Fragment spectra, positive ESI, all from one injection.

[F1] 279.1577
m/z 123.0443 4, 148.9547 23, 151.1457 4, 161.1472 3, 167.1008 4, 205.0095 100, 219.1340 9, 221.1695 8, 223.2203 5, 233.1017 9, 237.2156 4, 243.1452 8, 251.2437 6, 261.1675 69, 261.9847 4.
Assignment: The ion is C16H23O4+. This scan alone may not settle the call. Some main peaks are unassigned, so the spectrum may be mixed. Elutes at 7.8 min.

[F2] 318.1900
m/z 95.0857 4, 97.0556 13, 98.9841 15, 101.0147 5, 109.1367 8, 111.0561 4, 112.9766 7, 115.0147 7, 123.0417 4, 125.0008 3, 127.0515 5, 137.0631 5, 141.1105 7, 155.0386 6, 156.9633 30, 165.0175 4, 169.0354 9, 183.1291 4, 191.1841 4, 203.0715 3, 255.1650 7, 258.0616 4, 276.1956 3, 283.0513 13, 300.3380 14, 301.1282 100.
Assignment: The ion is C15H28NO6+. This scan alone may not settle the call. Some main peaks are unassigned, so the spectrum may be mixed. Elutes at 7.6 min.

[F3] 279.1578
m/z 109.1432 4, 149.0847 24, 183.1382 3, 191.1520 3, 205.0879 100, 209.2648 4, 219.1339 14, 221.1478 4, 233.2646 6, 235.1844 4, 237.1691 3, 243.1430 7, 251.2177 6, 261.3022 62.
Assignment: The ion is C16H23O4+. This scan alone may not settle the call. Some main peaks are unassigned, so the spectrum may be mixed. Elutes at 7.6 min.

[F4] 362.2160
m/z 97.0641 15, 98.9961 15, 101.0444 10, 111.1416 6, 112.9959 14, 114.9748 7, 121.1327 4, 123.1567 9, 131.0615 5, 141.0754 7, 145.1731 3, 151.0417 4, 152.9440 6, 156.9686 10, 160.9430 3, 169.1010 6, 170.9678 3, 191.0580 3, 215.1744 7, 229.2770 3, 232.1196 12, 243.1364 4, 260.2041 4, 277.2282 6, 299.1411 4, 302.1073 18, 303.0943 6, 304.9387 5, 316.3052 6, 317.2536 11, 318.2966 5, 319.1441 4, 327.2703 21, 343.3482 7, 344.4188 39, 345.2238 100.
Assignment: The ion is C17H32NO7+. This scan alone may not settle the call. Some main peaks are unassigned, so the spectrum may be mixed. Elutes at 7.6 min.

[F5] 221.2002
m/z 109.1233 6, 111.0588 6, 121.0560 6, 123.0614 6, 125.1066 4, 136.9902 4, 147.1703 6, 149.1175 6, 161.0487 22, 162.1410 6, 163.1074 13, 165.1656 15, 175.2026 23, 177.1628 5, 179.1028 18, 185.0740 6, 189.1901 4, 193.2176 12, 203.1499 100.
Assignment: By mass alone: 149.1175 C7H17O3+. Elutes at 7.9 min.

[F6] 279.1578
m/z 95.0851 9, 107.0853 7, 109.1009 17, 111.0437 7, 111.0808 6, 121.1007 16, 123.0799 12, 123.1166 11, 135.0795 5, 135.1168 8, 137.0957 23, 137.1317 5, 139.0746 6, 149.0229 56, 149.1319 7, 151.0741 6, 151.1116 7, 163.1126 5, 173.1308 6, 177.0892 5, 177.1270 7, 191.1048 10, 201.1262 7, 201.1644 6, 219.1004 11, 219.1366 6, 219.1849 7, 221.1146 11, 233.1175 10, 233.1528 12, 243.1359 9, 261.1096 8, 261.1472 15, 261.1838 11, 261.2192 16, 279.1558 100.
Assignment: Ion C16H23O4+, likely [M+H]+ of C16H22O4; structure open. (p = 0.89). Elutes at 7.6 min.
Candidates for C16H22O4 [M+H]+, with the chance of each: Dibutyl phthalate, CCCCOC(=O)c1ccccc1C(=O)OCCCC: 16%; bis(prop-1-ynyl) decanedioate, CC#COC(=O)CCCCCCCCC(=O)OC#CC: 5%; not listed: 79%
Annotated peaks: m/z 95.0851 C7H11+; m/z 107.0853 C8H11+; m/z 109.1009 C8H13+; m/z 111.0437 C6H7O2+; m/z 111.0808 C7H11O+; m/z 121.1007 C9H13+; m/z 123.0799 C8H11O+; m/z 123.1166 C9H15+; m/z 135.0795 C9H11O+; m/z 135.1168 C10H15+; m/z 137.0957 C9H13O+; m/z 137.1317 C10H17+; m/z 139.0746 C8H11O2+; m/z 149.0229 C8H5O3+; m/z 149.1319 C11H17+; m/z 151.1116 C10H15O+; m/z 163.1126 C11H15O+; m/z 177.1270 C12H17O+; m/z 201.1262 C14H17O+; m/z 201.1644 C15H21+; m/z 219.1004 C13H15O3+; m/z 219.1366 C14H19O2+; m/z 233.1175 C14H17O3+; m/z 233.1528 C15H21O2+; m/z 261.1472 C16H21O3+; m/z 279.1558 C16H23O4+ (precursor)

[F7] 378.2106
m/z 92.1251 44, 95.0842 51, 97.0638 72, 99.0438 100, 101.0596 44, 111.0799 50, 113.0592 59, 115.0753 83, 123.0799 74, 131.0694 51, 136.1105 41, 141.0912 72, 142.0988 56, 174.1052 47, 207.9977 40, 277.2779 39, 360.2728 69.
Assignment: Best ion formula, uncertain: C17H32NO8+. This spectrum alone may not be enough to confirm it. (p = 0.53). Elutes at 7.9 min.
Annotated peaks: m/z 97.0638 C6H9O+; m/z 99.0438 C5H7O2+; m/z 101.0596 C5H9O2+; m/z 111.0799 C7H11O+; m/z 113.0592 C6H9O2+; m/z 115.0753 C6H11O2+; m/z 123.0799 C8H11O+; m/z 131.0694 C6H11O3+; m/z 141.0912 C8H13O2+

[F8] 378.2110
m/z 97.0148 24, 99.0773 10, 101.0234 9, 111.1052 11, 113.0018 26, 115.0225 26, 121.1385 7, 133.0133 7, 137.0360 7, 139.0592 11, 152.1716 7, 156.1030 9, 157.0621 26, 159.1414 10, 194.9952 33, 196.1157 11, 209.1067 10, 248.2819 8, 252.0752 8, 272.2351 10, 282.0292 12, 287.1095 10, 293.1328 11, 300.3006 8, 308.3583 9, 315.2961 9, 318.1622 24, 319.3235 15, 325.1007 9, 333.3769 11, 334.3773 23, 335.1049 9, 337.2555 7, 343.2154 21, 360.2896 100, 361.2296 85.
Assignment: By mass alone: 156.1030 C8H14NO2+, 101.0234 C4H5O3+. Elutes at 7.7 min.

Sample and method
Acquired on: LTQ Velos ETD
Study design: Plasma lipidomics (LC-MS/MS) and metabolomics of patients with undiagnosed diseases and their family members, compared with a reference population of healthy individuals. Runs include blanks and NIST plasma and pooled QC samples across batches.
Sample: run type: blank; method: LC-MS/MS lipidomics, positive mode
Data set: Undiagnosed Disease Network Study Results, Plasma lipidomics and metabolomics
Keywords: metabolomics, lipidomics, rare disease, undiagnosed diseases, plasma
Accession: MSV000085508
